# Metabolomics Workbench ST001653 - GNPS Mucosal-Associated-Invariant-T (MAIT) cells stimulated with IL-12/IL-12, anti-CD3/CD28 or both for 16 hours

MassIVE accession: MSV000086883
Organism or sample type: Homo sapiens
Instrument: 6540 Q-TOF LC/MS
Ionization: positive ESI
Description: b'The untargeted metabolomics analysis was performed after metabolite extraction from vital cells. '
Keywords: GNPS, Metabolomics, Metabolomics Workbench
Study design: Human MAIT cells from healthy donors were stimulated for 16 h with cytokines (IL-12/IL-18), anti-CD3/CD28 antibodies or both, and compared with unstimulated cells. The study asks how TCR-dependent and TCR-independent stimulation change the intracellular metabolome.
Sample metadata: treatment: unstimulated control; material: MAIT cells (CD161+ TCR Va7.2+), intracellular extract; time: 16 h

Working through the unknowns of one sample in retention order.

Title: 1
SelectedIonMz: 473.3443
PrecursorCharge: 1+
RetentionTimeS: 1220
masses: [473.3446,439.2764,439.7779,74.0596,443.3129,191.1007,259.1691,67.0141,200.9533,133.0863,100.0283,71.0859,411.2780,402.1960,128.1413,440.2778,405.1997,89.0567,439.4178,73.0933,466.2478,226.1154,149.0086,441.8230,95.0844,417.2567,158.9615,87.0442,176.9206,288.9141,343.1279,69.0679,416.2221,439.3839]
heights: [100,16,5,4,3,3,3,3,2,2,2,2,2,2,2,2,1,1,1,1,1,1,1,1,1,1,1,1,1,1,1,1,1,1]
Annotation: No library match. No confident formula.

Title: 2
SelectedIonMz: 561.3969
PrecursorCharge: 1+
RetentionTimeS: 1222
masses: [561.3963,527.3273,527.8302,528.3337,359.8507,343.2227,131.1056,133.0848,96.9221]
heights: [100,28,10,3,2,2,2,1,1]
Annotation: Ion formula probably C28H58NaO9+. A better scan would help confirm this.

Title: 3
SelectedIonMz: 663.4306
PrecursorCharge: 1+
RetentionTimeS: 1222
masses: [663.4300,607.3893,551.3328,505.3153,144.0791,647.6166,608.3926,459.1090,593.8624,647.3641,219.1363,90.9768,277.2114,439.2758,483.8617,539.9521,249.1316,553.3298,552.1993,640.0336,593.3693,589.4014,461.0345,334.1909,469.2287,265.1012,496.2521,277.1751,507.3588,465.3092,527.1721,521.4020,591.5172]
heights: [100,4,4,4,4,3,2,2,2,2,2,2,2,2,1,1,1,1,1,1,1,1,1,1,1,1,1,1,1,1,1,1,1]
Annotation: Ion formula probably C32H64NaO12+. Another ion of the same compound would help confirm this.

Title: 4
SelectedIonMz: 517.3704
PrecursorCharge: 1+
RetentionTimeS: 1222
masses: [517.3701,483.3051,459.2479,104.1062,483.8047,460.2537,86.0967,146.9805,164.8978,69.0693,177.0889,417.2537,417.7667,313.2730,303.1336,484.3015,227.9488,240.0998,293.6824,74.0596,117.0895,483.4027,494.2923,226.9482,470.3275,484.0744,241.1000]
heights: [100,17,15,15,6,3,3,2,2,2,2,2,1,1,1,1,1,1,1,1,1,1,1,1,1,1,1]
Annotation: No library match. No confident formula.

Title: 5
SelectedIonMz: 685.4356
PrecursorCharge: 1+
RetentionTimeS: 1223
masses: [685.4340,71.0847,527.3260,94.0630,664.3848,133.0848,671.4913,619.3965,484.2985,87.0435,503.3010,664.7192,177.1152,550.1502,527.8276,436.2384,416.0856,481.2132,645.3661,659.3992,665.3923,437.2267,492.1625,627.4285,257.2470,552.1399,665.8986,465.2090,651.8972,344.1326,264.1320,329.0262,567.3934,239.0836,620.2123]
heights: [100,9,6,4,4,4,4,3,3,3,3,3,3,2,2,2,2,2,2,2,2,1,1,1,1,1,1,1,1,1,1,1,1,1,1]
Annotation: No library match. No confident formula.

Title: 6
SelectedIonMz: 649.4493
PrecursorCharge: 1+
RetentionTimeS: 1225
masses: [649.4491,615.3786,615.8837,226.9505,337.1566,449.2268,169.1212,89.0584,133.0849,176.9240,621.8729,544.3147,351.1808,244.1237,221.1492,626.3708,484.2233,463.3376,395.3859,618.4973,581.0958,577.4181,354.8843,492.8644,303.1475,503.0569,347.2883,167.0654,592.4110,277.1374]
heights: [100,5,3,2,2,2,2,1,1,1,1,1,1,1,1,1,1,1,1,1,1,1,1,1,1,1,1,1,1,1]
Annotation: Ion formula probably C32H66NaO11+. Another ion of the same compound would help confirm this.

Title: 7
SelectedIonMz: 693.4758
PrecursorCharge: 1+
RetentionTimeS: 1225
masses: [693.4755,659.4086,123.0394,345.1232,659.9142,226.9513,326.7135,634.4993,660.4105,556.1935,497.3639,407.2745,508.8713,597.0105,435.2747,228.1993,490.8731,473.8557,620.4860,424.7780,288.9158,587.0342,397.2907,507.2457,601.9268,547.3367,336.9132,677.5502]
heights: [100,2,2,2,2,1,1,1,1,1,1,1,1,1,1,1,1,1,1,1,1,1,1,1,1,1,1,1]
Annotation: Ion formula probably C34H70NaO12+. Another ion of the same compound would help confirm this.

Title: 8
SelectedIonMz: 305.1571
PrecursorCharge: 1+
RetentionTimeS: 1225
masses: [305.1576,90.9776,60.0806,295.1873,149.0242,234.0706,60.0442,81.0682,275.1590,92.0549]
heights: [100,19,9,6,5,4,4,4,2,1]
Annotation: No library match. No confident formula.
